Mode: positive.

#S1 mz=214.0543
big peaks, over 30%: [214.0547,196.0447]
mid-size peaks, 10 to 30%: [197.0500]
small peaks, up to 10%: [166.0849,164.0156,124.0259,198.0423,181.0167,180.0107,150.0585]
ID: Ion formula probably C9H12NO3S+. A better scan would help confirm this. Retention time: 2.6 min.

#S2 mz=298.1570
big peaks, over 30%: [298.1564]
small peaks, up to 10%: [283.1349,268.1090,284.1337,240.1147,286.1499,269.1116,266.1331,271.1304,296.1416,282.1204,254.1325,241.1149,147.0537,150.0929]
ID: Ion formula probably C17H20N3O2+. A better scan would help confirm this. Retention time: 2.7 min.

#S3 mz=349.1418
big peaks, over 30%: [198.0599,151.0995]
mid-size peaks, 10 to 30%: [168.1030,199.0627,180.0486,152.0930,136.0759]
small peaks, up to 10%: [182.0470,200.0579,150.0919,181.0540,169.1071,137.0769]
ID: Ion formula probably C20H22NaO4+. This ion alone may not settle the call. Some main peaks are unassigned, so the spectrum may be mixed. Retention time: 2.8 min.

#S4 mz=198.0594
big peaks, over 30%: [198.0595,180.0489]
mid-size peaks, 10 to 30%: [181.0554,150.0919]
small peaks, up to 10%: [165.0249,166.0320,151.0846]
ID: Likely formula C9H11NO2S ([M+H]+, ion C9H12NO2S+). Confidence 0.84. Retention time: 2.8 min.
Fragment ions: 150.0919: C9H12NO+; 166.0320: C8H8NOS+; 180.0489: C9H10NOS+; 198.0595: C9H12NO2S+ precursor

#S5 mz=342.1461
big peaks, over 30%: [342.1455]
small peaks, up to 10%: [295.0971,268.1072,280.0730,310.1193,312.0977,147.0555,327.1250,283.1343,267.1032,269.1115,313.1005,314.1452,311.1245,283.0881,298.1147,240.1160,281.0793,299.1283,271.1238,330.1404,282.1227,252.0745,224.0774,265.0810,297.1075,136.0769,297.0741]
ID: Ion formula probably C18H20N3O4+. Confidence 0.65. Retention time: 2.8 min.
Fragment ions: 147.0555: C8H7N2O+; 252.0745: C14H10N3O2+; 267.1032: C17H15O3+; 268.1072: C15H14N3O2+; 280.0730: C15H10N3O3+; 282.1227: C16H16N3O2+; 298.1147: C16H16N3O3+; 310.1193: C17H16N3O3+; 312.0977: C16H14N3O4+; 314.1452: C17H20N3O3+; 342.1455: C18H20N3O4+ precursor

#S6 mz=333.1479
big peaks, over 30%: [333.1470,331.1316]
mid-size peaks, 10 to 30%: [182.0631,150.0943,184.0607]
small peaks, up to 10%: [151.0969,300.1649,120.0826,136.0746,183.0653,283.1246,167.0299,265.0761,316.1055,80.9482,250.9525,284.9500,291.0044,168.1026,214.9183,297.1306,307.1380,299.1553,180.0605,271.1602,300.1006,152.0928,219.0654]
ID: Ranked ion formulas (unconfirmed): C14H25N2O5S+, score 0.11. Retention time: 2.9 min.

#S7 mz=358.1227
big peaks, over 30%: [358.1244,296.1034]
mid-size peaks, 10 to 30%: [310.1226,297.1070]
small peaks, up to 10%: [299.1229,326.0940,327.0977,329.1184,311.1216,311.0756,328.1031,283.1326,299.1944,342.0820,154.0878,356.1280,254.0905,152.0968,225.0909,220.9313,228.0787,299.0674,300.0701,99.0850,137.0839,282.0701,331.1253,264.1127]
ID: Ion formula probably C18H20N3O3S+. Retention time: 3.0 min.

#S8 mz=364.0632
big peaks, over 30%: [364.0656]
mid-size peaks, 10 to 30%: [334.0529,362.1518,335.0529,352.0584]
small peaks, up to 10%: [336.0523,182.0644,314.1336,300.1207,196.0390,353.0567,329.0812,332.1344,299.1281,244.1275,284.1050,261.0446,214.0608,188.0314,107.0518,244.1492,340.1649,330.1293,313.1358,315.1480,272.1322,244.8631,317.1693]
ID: Mass differences fit CH2O to 334.0529, SO3 to 284.1050, C6H8O6 to 188.0314. Retention time: 3.0 min.

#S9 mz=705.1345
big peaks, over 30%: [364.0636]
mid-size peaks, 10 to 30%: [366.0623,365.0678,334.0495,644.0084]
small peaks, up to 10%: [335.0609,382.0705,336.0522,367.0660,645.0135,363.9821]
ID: Likely alpha-Hydroxymidazolam, OCc1ncc2n1-c1ccc(Cl)cc1C(c1ccccc1F)=NC2 (C18H13ClFN3O, [2M+Na]+). Likely class: Benzodiazepines. This ion alone may not settle the call. Confidence 0.85. Retention time: 3.0 min.

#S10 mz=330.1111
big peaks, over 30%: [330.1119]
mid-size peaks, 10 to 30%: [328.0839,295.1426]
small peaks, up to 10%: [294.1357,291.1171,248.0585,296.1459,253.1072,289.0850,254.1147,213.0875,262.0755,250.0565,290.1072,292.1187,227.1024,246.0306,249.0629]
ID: Likely formula C16H16ClN5O ([M+H]+, ion C16H17ClN5O+). Confidence 0.75. Retention time: 3.0 min.
Fragment ions: 248.0585: C12H11ClN3O+; 253.1072: C14H13N4O+; 262.0755: C13H13ClN3O+; 289.0850: C14H14ClN4O+; 290.1072: C15H17ClN3O+; 294.1357: C16H16N5O+; 330.1119: C16H17ClN5O+ precursor

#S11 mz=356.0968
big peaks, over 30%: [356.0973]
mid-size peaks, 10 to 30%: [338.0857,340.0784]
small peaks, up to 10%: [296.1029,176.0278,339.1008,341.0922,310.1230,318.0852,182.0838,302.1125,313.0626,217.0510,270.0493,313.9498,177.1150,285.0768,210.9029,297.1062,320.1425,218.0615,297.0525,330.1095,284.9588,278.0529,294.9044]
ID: Likely formula C19H15ClFN3O ([M+H]+, ion C19H16ClFN3O+). Retention time: 3.0 min.

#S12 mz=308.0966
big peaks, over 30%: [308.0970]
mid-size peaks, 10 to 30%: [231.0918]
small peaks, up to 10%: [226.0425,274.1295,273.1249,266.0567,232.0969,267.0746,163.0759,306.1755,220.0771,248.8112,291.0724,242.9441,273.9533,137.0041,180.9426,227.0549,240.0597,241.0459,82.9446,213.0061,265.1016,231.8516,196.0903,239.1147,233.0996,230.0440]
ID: [M+H]+ of C18H14ClN3; best candidate, uncertain: Cc1ncc2n1-c1ccc(Cl)cc1C(c1ccccc1)=NC2. Retention time: 3.1 min.

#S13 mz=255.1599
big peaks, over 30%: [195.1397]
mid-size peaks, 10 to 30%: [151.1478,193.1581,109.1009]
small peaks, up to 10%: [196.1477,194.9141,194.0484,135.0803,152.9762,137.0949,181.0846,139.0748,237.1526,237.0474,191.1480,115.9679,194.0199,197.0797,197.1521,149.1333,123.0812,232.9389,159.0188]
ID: Mass differences fit C2H4O2 to 195.1397, C6H10O4 to 109.1009. By mass alone: 151.1478 C11H19+, 109.1009 C8H13+. Retention time: 3.7 min.

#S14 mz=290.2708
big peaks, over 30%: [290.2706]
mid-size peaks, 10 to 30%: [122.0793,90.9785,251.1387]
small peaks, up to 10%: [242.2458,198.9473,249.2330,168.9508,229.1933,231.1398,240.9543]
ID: Ion formula probably C16H36NO3+. A better scan would help confirm this. Retention time: 3.7 min.

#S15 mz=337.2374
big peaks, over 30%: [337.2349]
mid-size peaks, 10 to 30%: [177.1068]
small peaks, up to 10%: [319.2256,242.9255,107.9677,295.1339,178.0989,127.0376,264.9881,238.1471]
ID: Ion formula probably C20H33O4+. A better scan would help confirm this. Retention time: 4.1 min.

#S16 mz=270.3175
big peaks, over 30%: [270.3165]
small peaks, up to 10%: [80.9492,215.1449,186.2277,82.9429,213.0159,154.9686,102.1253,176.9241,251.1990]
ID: Composition C18H40N+; not identified further. A better scan would help confirm this. Retention time: 4.1 min.

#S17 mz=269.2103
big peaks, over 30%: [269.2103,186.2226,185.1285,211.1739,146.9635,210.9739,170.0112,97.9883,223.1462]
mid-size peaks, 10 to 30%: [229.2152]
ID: Ion formula probably C16H29O3+. A better scan would help confirm this. Some main peaks are unassigned, so the spectrum may be mixed. Retention time: 4.4 min.

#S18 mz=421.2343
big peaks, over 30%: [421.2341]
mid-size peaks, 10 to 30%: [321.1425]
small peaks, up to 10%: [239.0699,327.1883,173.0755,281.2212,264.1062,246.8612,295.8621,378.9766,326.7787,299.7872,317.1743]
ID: Composition C18H39NaO7P+; not identified further. A better scan would help confirm this. Retention time: 4.6 min.

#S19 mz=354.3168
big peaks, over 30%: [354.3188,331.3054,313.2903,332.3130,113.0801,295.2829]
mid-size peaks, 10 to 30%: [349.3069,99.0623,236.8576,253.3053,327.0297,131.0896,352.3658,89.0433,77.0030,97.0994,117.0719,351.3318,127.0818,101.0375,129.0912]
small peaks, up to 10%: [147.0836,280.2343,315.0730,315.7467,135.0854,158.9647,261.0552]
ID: By mass alone: 113.0801 C4H9N4+, 97.0994 C7H13+. Retention time: 4.8 min.

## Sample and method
Sample origin: Homo sapiens
MS platform: maXis
Run details: run type: standard
Data set: DrugMetabolism
